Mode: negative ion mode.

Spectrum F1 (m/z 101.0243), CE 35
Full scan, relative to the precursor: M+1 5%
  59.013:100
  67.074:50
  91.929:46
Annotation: Ion formula C4H5O3-; adduct and structure open. A better scan would help confirm this. Confidence 0.94. Eluted at 19.5 min.
Peak assignments: 59.013 = C2H3O2-

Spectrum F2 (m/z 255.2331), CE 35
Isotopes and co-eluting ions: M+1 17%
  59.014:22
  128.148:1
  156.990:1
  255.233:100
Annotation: C16H31O2-; most likely C16H32O2 as [M-H]-. No structure assigned. Confidence 0.74. Eluted at 19.5 min.
Peak assignments: 59.014 = C2H3O2- | 255.233 = C16H31O2- (precursor)
Possible structures for C16H32O2 [M-H]- (probability): tetradecan-7-yl acetate, CCCCCCCC(CCCCCC)OC(C)=O: 0.09 | tetradecan-6-yl acetate, CCCCCCCCC(CCCCC)OC(C)=O: 0.07 | tetradecan-2-yl acetate, CCCCCCCCCCCCC(C)OC(C)=O: 0.07 | tetradecan-4-yl acetate, CCCCCCCCCCC(CCC)OC(C)=O: 0.04 | something else: 0.73

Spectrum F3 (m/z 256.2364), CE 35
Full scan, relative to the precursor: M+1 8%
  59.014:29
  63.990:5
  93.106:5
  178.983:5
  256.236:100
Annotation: Ion formula C16H31O2-; adduct and structure open. What was isolated is the M+1 isotope of that ion. Confidence 0.96. Eluted at 19.5 min.

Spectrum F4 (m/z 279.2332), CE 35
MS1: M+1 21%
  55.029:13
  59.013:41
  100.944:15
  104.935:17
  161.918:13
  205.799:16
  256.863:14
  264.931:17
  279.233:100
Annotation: Tentative composition C18H31O2-. A better scan would help confirm this. Eluted at 19.5 min.

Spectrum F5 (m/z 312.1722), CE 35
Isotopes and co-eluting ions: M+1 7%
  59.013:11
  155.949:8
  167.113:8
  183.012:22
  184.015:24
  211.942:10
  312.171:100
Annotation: Ion formula C17H27O3S-; adduct and structure open. What was isolated is the M+1 isotope of that ion. Eluted at 19.5 min.

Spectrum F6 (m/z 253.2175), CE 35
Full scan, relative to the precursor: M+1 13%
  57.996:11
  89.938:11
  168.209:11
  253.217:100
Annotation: Tentative composition C16H29O2-. Eluted at 19.5 min.

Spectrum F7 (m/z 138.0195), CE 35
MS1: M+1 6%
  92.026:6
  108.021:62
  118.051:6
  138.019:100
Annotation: C6H4NO3-; most likely C6H5NO3 as [M-H]-. No structure assigned. Eluted at 19.6 min.

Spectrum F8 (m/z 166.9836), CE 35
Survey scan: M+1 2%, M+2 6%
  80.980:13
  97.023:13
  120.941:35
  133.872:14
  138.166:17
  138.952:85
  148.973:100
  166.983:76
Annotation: Reads as inorganic or metal-containing ion. A better scan would help confirm this. Confidence 0.78. Eluted at 19.6 min.

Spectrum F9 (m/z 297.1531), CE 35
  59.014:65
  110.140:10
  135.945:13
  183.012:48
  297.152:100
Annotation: Tentative composition C16H25O3S-. A better scan would help confirm this. Confidence 0.76. The spectrum may be mixed. Eluted at 19.6 min.
Peak assignments: 59.014 = C2H3O2- | 183.012 = C8H7O3S- | 297.152 = C16H25O3S- (precursor)

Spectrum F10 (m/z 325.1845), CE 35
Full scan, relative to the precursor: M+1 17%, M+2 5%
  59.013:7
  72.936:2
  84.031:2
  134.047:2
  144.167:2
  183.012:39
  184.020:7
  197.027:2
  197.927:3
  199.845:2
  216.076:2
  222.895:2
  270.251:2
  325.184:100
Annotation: Tentatively 4-dodecan-6-ylbenzenesulfonic acid, CCCCCCC(CCCCC)c1ccc(S(=O)(=O)O)cc1 or a related isomer (C18H30O3S, [M-H]-). A better scan would help confirm this. Confidence 0.51. Eluted at 19.6 min.
Peak assignments: 59.013 = C2H3O2- | 183.012 = C8H7O3S- | 184.020 = C8H8O3S-• | 197.027 = C9H9O3S- | 325.184 = C18H29O3S- (precursor)
Possible structures for C18H30O3S [M-H]- (probability): 4-dodecan-3-ylbenzenesulfonic acid, CCCCCCCCCC(CC)c1ccc(S(=O)(=O)O)cc1: 0.30 | 4-dodecan-2-ylbenzenesulfonic acid, CCCCCCCCCCC(C)c1ccc(S(=O)(=O)O)cc1: 0.08 | 4-dodecan-6-ylbenzenesulfonic acid, CCCCCCC(CCCCC)c1ccc(S(=O)(=O)O)cc1: 0.03 | 4-(4,6,8-trimethylnonan-3-yl)benzenesulfonic acid, CCC(c1ccc(S(=O)(=O)O)cc1)C(C)CC(C)CC(C)C: 0.03 | something else: 0.56

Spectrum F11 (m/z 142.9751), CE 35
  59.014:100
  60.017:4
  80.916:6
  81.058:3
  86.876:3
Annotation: Tentative composition C2H4ClO5-. This ion alone may not settle the call. Confidence 0.61. The spectrum may be mixed. Eluted at 19.6 min.

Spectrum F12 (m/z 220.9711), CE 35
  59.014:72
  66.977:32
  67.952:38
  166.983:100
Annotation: Reads as inorganic or metal-containing ion. Confidence 0.65. Eluted at 19.6 min.

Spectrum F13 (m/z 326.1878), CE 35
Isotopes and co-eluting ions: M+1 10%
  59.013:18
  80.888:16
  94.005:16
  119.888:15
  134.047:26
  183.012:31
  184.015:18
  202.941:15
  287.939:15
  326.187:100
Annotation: Ion formula C18H29O3S-; adduct and structure open. What was isolated is the M+1 isotope of that ion. Eluted at 19.6 min.

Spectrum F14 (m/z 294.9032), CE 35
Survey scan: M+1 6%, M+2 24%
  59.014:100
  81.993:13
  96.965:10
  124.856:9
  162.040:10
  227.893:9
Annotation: Reads as salt cluster ion (C4H6O8ClK2-). A better scan would help confirm this. Confidence 0.94. Eluted at 19.6 min.

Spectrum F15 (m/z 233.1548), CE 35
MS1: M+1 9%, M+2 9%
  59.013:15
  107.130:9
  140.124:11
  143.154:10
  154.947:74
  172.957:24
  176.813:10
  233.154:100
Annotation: Ion formula C15H21O2-; adduct and structure open. Possibly formed in the source. Much of the strong signal is not assigned to this ion. Eluted at 19.6 min.

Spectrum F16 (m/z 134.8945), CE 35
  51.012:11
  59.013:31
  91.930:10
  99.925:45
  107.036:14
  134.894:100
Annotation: Formula: undetermined. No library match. Eluted at 19.6 min.

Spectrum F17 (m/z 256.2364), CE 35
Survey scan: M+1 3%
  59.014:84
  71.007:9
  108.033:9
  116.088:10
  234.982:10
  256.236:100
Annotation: Ion formula C16H31O2-; adduct and structure open. What was isolated is the M+1 isotope of that ion. Confidence 0.93. Eluted at 19.6 min.

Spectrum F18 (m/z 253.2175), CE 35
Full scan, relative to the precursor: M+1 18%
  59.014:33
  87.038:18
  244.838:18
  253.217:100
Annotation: Tentative composition C16H29O2-. Eluted at 19.6 min.

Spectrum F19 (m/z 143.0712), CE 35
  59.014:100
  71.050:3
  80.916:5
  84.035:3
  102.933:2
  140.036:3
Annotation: Tentative composition C7H11O3-. Confidence 0.82. The spectrum may be mixed. Eluted at 19.6 min.
Peak assignments: 59.014 = C2H3O2-

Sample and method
Sample origin: Vibrio cholerae
Mass spectrometer: Thermo Fusion Orbitrap
Method: hilic neg
Genotype: wild type
Material: bacterial cells
Strain: N16961 background
Run details: sample source: Bacterial origin
Title: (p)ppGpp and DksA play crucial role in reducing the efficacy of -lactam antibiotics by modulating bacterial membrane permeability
